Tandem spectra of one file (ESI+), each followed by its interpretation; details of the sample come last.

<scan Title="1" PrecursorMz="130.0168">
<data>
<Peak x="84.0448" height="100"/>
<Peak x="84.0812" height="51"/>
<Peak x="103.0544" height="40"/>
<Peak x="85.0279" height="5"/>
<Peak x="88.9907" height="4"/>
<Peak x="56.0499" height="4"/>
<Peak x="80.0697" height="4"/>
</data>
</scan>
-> No formula scored well. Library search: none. The spectrum may be mixed. Elutes at 1.5 min. Energy setting: 40.

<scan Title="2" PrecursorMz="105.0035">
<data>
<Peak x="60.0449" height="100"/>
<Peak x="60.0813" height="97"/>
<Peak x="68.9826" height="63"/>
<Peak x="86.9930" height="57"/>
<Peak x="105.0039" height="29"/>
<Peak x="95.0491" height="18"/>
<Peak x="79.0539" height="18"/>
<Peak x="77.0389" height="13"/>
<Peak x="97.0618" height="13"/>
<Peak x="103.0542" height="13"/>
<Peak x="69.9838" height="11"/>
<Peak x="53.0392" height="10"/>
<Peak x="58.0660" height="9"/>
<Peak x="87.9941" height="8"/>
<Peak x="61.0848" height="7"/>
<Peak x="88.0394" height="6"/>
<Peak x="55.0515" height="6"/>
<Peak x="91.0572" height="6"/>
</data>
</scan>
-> Mass differences fit H2O to 86.9930, 2 H2O to 68.9826. No formula scored well. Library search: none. Elutes at 1.5 min. Energy setting: 40.

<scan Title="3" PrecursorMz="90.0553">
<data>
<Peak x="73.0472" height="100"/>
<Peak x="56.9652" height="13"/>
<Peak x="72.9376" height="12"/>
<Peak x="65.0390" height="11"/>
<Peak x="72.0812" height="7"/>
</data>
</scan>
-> Likely siloxane background ion. Elutes at 1.5 min. Energy setting: 40.

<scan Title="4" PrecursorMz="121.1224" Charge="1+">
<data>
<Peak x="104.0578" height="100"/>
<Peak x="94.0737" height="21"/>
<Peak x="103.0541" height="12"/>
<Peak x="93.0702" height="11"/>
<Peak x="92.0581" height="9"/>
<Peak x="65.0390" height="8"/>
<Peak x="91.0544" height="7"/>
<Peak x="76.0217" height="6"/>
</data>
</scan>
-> No formula scored well. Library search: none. Elutes at 1.5 min. Energy setting: 40.

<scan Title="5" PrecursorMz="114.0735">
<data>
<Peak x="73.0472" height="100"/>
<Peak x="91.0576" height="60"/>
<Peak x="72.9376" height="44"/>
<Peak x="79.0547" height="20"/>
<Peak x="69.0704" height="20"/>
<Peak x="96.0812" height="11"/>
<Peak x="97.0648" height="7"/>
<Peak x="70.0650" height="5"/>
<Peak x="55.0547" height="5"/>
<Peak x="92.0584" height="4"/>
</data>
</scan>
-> No formula scored well. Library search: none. Elutes at 1.5 min. Energy setting: 40.

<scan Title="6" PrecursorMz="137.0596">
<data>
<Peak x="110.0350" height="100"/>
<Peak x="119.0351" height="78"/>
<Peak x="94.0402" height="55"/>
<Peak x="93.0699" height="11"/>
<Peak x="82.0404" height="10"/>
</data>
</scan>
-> Likely formula C8H8O2 ([M+H]+, ion C8H9O2+). The spectrum may be mixed. Elutes at 1.5 min. Energy setting: 40.

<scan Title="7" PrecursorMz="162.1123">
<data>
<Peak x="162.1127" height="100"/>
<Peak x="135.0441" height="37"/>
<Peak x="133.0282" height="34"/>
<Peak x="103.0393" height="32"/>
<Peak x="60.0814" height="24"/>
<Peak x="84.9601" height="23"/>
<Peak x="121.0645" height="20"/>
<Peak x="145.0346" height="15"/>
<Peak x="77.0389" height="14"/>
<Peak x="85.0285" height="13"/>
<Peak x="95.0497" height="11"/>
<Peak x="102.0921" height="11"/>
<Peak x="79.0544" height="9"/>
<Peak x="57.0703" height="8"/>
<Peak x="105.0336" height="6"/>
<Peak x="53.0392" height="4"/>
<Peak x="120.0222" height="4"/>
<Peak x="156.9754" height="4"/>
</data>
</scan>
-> The ion is C7H16NO3+. Elutes at 1.5 min. Energy setting: 40.

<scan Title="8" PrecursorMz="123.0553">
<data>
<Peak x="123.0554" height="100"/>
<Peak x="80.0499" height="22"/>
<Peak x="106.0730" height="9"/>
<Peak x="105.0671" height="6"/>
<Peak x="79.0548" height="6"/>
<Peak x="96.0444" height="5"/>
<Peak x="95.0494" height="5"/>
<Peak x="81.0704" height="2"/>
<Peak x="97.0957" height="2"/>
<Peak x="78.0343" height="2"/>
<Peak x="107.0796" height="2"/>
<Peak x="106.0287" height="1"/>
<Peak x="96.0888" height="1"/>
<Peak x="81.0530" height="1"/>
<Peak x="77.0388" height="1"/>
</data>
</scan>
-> [M+H]+ of C6H6N2O, probably Nicotinamide, NC(=O)c1cccnc1. Elutes at 1.5 min. Energy setting: 40.

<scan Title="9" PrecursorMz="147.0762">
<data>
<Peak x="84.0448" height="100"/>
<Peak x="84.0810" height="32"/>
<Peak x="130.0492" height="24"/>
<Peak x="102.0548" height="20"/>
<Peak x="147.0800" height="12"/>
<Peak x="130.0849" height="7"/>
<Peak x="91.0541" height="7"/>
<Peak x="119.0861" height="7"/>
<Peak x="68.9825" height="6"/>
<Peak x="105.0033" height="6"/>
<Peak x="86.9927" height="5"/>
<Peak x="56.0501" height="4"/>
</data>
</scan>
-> Tentatively Glutamine, NC(=O)CCC(N)C(=O)O (C5H10N2O3, [M+H]+). Class: Carboxylic acids and derivatives. The spectrum may be mixed. Elutes at 1.5 min. Energy setting: 40.
Candidates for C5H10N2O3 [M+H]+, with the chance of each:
- Glutamine, NC(=O)CCC(N)C(=O)O 0.53
- other 0.47
Fragment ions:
- 56.0501: C3H6N+ loss of C2H5NO3
- 84.0448: C4H6NO+ loss of CH5NO2
- 102.0548: C4H8NO2+ loss of CH3NO
- 130.0492: C5H8NO3+ loss of NH3

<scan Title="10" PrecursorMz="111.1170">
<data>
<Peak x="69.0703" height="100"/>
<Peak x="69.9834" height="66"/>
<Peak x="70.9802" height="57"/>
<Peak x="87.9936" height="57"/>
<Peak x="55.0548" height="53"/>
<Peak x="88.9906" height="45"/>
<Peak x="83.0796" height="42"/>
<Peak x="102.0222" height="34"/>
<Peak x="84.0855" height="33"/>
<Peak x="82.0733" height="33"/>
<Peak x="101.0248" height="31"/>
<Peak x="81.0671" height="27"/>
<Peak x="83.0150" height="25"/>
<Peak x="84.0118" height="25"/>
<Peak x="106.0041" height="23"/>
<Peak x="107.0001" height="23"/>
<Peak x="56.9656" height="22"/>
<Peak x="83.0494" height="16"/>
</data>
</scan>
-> The ion is C8H15+. Possibly formed in the source. Some main peaks are unassigned, so the spectrum may be mixed. The spectrum may be mixed. Elutes at 1.5 min. Energy setting: 40.

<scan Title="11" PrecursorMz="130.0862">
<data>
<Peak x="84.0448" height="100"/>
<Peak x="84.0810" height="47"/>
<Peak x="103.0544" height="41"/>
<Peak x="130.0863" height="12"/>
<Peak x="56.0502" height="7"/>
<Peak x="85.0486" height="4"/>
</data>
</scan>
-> Tentatively Pipecolic acid, O=C(O)C1CCCCN1 (C6H11NO2, [M+H]+). The spectrum may be mixed. Elutes at 1.5 min. Energy setting: 40.
Candidates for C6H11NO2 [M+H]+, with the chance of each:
- Pipecolic acid, O=C(O)C1CCCCN1 0.67
- other 0.33
Fragment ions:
- 56.0502: C3H6N+ loss of C3H6O2
- 84.0448: C4H6NO+ loss of C2H6O
- 84.0810: C5H10N+ loss of CH2O2
- 130.0863: precursor

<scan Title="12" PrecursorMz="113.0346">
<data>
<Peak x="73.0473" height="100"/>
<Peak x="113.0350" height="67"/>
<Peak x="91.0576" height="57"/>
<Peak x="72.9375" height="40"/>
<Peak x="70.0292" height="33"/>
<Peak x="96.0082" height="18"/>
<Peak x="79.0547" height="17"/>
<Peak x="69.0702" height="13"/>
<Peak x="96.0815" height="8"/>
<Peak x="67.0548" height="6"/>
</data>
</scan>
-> The ion is C4H5N2O2+. Some main peaks are unassigned, so the spectrum may be mixed. The spectrum may be mixed. Elutes at 1.5 min. Energy setting: 40.

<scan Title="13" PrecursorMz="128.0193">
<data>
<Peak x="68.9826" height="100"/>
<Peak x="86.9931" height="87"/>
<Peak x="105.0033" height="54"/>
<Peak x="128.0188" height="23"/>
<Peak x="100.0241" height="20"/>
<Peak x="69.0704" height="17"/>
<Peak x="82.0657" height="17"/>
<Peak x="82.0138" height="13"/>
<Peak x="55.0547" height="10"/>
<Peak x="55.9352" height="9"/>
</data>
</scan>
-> Probably not a sample metabolite as such: magnesium adduct ion, MgC3H6NO3+. Elutes at 1.5 min. Energy setting: 40.

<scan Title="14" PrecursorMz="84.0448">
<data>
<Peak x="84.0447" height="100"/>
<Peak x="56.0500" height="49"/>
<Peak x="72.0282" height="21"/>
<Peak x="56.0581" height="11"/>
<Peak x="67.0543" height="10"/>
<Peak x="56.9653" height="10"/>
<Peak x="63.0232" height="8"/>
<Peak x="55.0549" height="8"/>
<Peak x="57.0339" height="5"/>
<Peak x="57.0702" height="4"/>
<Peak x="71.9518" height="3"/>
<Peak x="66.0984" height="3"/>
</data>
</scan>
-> Likely formula C4H5NO ([M+H]+, ion C4H6NO+). The spectrum may be mixed. Elutes at 1.5 min. Energy setting: 40.

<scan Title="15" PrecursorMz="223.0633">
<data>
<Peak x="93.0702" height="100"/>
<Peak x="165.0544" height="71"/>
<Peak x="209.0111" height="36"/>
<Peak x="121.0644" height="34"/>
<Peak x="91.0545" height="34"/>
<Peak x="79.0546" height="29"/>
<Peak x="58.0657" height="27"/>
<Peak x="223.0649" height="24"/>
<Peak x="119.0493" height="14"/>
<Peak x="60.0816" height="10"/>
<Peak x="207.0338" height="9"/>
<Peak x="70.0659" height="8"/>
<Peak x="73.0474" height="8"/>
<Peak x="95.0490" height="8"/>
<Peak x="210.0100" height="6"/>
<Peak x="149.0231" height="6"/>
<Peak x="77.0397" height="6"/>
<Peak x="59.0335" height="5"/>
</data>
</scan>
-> Low-mass fragments fit 95.0490 C6H7O+, 93.0702 C7H9+, 91.0545 C7H7+, 79.0546 C6H7+, 58.0657 C3H8N+. No formula scored well. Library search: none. Elutes at 1.5 min. Energy setting: 40.

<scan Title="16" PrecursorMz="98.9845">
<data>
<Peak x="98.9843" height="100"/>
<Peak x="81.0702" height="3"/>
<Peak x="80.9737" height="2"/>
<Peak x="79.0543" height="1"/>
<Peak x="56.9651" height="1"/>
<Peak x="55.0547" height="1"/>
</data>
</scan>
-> The ion is H4O4P+. Possibly formed in the source. Elutes at 1.5 min. Energy setting: 40.

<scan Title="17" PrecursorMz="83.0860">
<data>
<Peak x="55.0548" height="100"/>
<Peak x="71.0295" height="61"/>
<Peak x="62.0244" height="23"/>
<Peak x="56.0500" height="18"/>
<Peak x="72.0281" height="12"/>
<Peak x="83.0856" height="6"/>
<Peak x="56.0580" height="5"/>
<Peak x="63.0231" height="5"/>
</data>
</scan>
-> Mass differences fit C2H4 to 55.0548. Low-mass fragments fit 55.0548 C4H7+. No formula scored well. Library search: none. The spectrum may be mixed. Elutes at 1.5 min. Energy setting: 40.

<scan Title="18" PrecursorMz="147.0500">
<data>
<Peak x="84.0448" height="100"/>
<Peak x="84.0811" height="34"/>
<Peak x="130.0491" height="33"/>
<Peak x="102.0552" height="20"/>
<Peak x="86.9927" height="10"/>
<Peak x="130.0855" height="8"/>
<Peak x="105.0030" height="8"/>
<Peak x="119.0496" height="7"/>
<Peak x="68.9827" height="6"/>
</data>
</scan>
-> No formula scored well. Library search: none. Elutes at 1.5 min. Energy setting: 40.

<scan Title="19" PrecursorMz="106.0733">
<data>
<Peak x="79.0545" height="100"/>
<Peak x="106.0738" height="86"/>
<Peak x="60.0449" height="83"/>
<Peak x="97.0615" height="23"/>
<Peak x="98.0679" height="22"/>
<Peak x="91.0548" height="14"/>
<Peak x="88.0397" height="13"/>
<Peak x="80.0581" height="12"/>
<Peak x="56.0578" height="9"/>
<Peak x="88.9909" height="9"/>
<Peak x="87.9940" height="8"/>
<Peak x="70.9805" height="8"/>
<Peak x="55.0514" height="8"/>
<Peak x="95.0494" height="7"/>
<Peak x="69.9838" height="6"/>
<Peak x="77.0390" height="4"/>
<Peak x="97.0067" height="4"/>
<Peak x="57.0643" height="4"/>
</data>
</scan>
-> Low-mass fragments fit 60.0449 C2H6NO+. No formula scored well. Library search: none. The spectrum may be mixed. Elutes at 1.5 min. Energy setting: 40.

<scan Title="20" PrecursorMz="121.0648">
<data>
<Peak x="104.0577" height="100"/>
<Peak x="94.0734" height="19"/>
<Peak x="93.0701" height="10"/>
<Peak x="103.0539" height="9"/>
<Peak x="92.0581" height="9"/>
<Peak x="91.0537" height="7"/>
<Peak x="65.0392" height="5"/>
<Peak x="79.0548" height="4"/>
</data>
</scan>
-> The ion is C8H9O+. The spectrum may be mixed. Elutes at 1.5 min. Energy setting: 40.

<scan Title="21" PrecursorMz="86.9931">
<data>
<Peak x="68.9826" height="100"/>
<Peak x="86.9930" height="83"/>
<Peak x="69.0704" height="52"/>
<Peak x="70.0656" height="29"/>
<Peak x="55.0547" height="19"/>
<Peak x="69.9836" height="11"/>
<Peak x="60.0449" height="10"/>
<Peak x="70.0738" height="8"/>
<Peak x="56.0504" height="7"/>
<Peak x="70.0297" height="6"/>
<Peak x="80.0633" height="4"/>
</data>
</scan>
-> Mass differences fit H2O to 68.9826. No formula scored well. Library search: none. Elutes at 1.5 min. Energy setting: 40.

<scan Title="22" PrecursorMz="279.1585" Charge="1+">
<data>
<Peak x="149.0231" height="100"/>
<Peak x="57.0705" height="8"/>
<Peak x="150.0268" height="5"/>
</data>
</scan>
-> [M+H]+ of C16H22O4; a weak lead is Dibutyl phthalate, CCCCOC(=O)c1ccccc1C(=O)OCCCC or something close to it. Elutes at 1.5 min. Energy setting: 40.
Candidates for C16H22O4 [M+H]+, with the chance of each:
- Dibutyl phthalate, CCCCOC(=O)c1ccccc1C(=O)OCCCC 0.68
- Diisobutyl phthalate, CC(C)COC(=O)c1ccccc1C(=O)OCC(C)C 0.09
- other 0.23
Fragment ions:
- 57.0705: C4H9+
- 149.0231: C8H5O3+

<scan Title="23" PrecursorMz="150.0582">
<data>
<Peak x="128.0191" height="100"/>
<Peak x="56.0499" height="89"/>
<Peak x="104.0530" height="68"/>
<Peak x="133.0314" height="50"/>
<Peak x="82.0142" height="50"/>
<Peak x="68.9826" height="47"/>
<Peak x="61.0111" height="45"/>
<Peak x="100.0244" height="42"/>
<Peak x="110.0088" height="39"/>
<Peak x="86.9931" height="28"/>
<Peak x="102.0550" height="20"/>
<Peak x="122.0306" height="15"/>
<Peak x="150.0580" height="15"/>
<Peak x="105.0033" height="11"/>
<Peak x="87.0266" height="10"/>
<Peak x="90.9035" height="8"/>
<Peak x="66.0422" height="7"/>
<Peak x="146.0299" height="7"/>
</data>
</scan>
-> The ion is C5H12NO2S+. Elutes at 1.5 min. Energy setting: 40.

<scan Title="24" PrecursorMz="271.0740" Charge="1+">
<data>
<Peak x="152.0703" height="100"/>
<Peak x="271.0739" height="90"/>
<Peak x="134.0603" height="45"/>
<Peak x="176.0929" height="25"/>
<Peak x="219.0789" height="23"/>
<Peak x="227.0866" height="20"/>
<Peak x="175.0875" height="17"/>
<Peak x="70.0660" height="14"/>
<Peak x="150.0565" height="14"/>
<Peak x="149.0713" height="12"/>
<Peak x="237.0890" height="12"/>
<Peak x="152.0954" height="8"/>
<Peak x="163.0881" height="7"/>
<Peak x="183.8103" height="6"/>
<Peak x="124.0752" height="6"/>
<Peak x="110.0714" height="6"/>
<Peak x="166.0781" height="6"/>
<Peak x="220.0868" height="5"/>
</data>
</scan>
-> Best ion formula, uncertain: C11H15N2O4S+. A better scan would help confirm this. Elutes at 1.5 min. Energy setting: 40.
Candidates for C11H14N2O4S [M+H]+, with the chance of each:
- Cc1ncc(CO)c(C2NC(C(=O)O)CS2)c1O 0.25
- Cc1ncc(CO)c(C=NC(CS)C(=O)O)c1O (in silico) 0.03
- other 0.72
Fragment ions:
- 70.0660: C4H8N+
- 124.0752: C7H10NO+
- 134.0603: C8H8NO+
- 149.0713: C8H9N2O+
- 152.0703: C8H10NO2+
- 175.0875: C10H11N2O+ loss of CH4O3S
- 271.0739: precursor

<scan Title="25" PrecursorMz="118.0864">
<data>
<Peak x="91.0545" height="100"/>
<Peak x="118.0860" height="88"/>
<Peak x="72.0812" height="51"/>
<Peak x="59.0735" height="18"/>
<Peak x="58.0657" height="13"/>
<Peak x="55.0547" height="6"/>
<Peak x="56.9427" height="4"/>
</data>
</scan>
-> The ion is C5H12NO2+. Elutes at 1.5 min. Energy setting: 40.

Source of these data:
Organism: Homo sapiens
MS platform: Thermo Q Exactive HF-X Orbitrap
This injection: genotype: ESRP1 knockdown (shRNA); strain: SNU-668 Erastin-resistant; material: gastric cancer cells; method: positive ion mode; sample source: siESRP1_2; treatment: Knockout
Dataset: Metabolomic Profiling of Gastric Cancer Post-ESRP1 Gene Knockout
